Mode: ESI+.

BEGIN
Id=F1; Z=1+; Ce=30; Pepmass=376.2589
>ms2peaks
57.0705 1.1% C4H9+ (*C(C)(C)C)
209.1281 1.9% C11H17N2O2+
275.1749 0.5% C16H23N2O2+ (*c1cc(NC(=O)C(C)(C)C)cc(NC(=O)C(C)(C)C)c1)
292.2013 2.6% C16H26N3O2+ (*Nc1cc(NC(=O)C(C)(C)C)cc(NC(=O)C(C)(C)C)c1)
293.1853 6.6%
302.1857 8.3% C17H24N3O2+ loss of C4H10O
358.2482 2.2%
376.2588 100.0% C21H34N3O3+ precursor
END
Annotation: Likely CC(C)(C)C(=O)Nc1cc(NC(=O)C(C)(C)C)cc(NC(=O)C(C)(C)C)c1 (C21H33N3O3, [M+H]+). Observed at 66 s.
Possible structures for C21H33N3O3 [M+H]+ (probability): 76% CC(C)(C)C(=O)Nc1cc(NC(=O)C(C)(C)C)cc(NC(=O)C(C)(C)C)c1; 24% other

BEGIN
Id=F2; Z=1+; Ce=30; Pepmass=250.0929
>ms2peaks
136.0616 100.0% C5H6N5+
137.0587 5.5%
137.0650 16.1%
138.0619 5.2%
138.0684 6.4%
187.9766 4.5%
205.9874 13.9%
229.0035 6.7%
234.0795 2.2%
END
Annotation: Ion formula C10H12N5O3+; adduct and structure open. Observed at 66 s.
Possible structures (probability): 30% Adenosine, Nc1ncnc2c1ncn2C1OC(CO)C(O)C1O as [M+H-H2O]+; 6% Nc1ncnc2c1ncn2C1OC(CO)C=C1O as [M+H]+; 4% Nc1ncnc2c1ncn2C1C=C(O)C(CO)O1 as [M+H]+ (in silico); 60% other

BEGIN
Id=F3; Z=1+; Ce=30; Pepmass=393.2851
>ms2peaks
376.2589 100.0% C21H34N3O3+ loss of NH3
END
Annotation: [M+NH4]+ of C21H33N3O3; best candidate, uncertain: CC(C)(C)C(=O)Nc1cc(NC(=O)C(C)(C)C)cc(NC(=O)C(C)(C)C)c1. Likely class: Benzene and substituted derivatives. This scan alone may not settle the call. Observed at 66 s.
Possible structures for C21H33N3O3 [M+NH4]+ (probability): 55% CC(C)(C)C(=O)Nc1cc(NC(=O)C(C)(C)C)cc(NC(=O)C(C)(C)C)c1; 45% other

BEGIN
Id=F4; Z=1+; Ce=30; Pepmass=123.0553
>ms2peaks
78.0343 0.9% C5H4N+ loss of CH3NO
80.0500 12.2% C5H6N+ loss of HNCO
96.0447 3.3% C5H6NO+ loss of HCN
106.0290 1.3% C6H4NO+ loss of NH3
123.0554 100.0% C6H7N2O+ precursor
END
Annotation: [M+H]+ of C6H6N2O; probably Nicotinamide, NC(=O)c1cccnc1 or a near isomer. Observed at 67 s.
Possible structures for C6H6N2O [M+H]+ (probability): 45% Nicotinamide, NC(=O)c1cccnc1; 55% other

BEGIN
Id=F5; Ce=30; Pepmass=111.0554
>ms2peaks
56.0501 1.0%
70.0657 2.7%
82.0531 27.4%
83.0609 41.9% C4H7N2+ loss of CO
84.0448 1.1%
111.0555 100.0% C5H7N2O+ precursor
END
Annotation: [M+H]+ of C5H6N2O; best candidate, uncertain: Imidazole-4-acetaldehyde, O=CCc1c[nH]cn1. Likely class: Azoles. Observed at 68 s.
Possible structures for C5H6N2O [M+H]+ (probability): 58% Imidazole-4-acetaldehyde, O=CCc1c[nH]cn1; 42% other

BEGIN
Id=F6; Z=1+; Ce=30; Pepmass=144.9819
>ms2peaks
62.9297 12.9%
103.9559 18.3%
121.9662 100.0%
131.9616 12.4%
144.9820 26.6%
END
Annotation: Reads as inorganic or metal-containing ion. Observed at 68 s.

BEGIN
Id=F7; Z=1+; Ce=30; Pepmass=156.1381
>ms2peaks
58.0658 100.0% C3H8N+ loss of C6H10O
83.0497 9.2% C5H7O+ loss of C4H11N
156.1382 65.6% C9H18NO+ precursor
END
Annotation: Likely Triacetonamine, CC1(C)CC(=O)CC(C)(C)N1 (C9H17NO, [M+H]+). Likely class: Piperidines. Observed at 69 s.
Possible structures for C9H17NO [M+H]+ (probability): 86% Triacetonamine, CC1(C)CC(=O)CC(C)(C)N1; 14% other

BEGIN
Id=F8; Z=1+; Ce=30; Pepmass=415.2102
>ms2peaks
119.0858 100.0% C9H11+
END
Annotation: Best ion formula, uncertain: C24H31O6+. Observed at 69 s.
Possible structures for C24H32O7 [M+H-H2O]+ (probability): 10% Schizandrin, COc1cc2c(c(OC)c1OC)-c1c(cc(OC)c(OC)c1OC)CC(C)(O)C(C)C2; 90% other

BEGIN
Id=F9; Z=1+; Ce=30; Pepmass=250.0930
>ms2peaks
136.0617 100.0% C5H6N5+
137.0587 6.8%
137.0650 21.0%
138.0620 6.0%
138.0683 8.4%
205.9874 5.4%
229.0034 2.5%
END
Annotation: Ion formula C10H12N5O3+; adduct and structure open. Observed at 70 s.
Possible structures (probability): 30% Adenosine, Nc1ncnc2c1ncn2C1OC(CO)C(O)C1O as [M+H-H2O]+; 6% Nc1ncnc2c1ncn2C1OC(CO)C=C1O as [M+H]+; 4% Nc1ncnc2c1ncn2C1C=C(O)C(CO)O1 as [M+H]+ (in silico); 60% other

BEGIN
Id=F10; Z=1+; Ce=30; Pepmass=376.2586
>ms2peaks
57.0705 1.2% C4H9+ (*C(C)(C)C)
209.1282 2.1% C11H17N2O2+
275.1750 0.5% C16H23N2O2+ (*c1cc(NC(=O)C(C)(C)C)cc(NC(=O)C(C)(C)C)c1)
292.2014 2.6% C16H26N3O2+ (*Nc1cc(NC(=O)C(C)(C)C)cc(NC(=O)C(C)(C)C)c1)
293.1854 6.8% C16H25N2O3+ loss of C5H9N
302.1858 9.3% C17H24N3O2+ loss of C4H10O
358.2482 2.4% C21H32N3O2+ loss of H2O
376.2589 100.0% C21H34N3O3+ precursor
END
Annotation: Likely CC(C)(C)C(=O)Nc1cc(NC(=O)C(C)(C)C)cc(NC(=O)C(C)(C)C)c1 (C21H33N3O3, [M+H]+). Observed at 70 s.
Possible structures for C21H33N3O3 [M+H]+ (probability): 76% CC(C)(C)C(=O)Nc1cc(NC(=O)C(C)(C)C)cc(NC(=O)C(C)(C)C)c1; 24% other

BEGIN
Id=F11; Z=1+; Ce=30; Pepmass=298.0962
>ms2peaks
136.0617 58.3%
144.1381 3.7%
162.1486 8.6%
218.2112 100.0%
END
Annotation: Best ion formula, uncertain: C11H16N5O3S+. Much of the strong signal is not assigned to this ion. The spectrum may be mixed. Observed at 70 s.

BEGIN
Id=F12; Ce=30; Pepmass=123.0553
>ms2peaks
78.0342 0.7% C5H4N+ loss of CH3NO
80.0500 13.1% C5H6N+ loss of HNCO
96.0447 3.4% C5H6NO+ loss of HCN
106.0291 1.3% C6H4NO+ loss of NH3
123.0554 100.0% C6H7N2O+ precursor
END
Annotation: [M+H]+ of C6H6N2O; probably Nicotinamide, NC(=O)c1cccnc1 or a near isomer. Likely class: Pyridines and derivatives. Observed at 70 s.
Possible structures for C6H6N2O [M+H]+ (probability): 45% Nicotinamide, NC(=O)c1cccnc1; 55% other

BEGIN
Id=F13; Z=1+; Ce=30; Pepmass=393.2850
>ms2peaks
376.2589 100.0% C21H34N3O3+ loss of NH3
END
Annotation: [M+NH4]+ of C21H33N3O3; best candidate, uncertain: CC(C)(C)C(=O)Nc1cc(NC(=O)C(C)(C)C)cc(NC(=O)C(C)(C)C)c1. Likely class: Benzene and substituted derivatives. This scan alone may not settle the call. Observed at 70 s.
Possible structures for C21H33N3O3 [M+NH4]+ (probability): 55% CC(C)(C)C(=O)Nc1cc(NC(=O)C(C)(C)C)cc(NC(=O)C(C)(C)C)c1; 45% other

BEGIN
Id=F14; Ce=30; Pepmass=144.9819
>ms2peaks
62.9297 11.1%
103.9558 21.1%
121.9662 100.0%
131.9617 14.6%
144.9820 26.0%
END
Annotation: Reads as inorganic or metal-containing ion. Observed at 71 s.

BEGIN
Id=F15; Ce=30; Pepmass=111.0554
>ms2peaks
56.0501 1.0%
70.0657 1.8%
81.0452 1.1%
82.0530 29.7%
83.0608 44.9% C4H7N2+ loss of CO
84.0447 1.0%
111.0555 100.0% C5H7N2O+ precursor
END
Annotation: [M+H]+ of C5H6N2O; best candidate, uncertain: Imidazole-4-acetaldehyde, O=CCc1c[nH]cn1. Observed at 72 s.
Possible structures for C5H6N2O [M+H]+ (probability): 59% Imidazole-4-acetaldehyde, O=CCc1c[nH]cn1; 41% other

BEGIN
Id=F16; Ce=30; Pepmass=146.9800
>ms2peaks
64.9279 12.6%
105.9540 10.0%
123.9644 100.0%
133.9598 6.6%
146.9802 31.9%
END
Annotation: Reads as magnesium adduct ion (MgC2H4N2O2Cl+). Observed at 72 s.

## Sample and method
Sample origin: Mus musculus
Instrument: Thermo Q Exactive HF-X Orbitrap
Study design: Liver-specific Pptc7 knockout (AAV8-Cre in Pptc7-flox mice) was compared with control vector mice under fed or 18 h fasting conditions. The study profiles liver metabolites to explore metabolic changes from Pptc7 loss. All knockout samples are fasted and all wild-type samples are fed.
This injection: treatment: fed (control); material: Liver; method: HILIC positive mode; extract: acetonitrile/methanol/water 4/4/2; genotype: wild type
Data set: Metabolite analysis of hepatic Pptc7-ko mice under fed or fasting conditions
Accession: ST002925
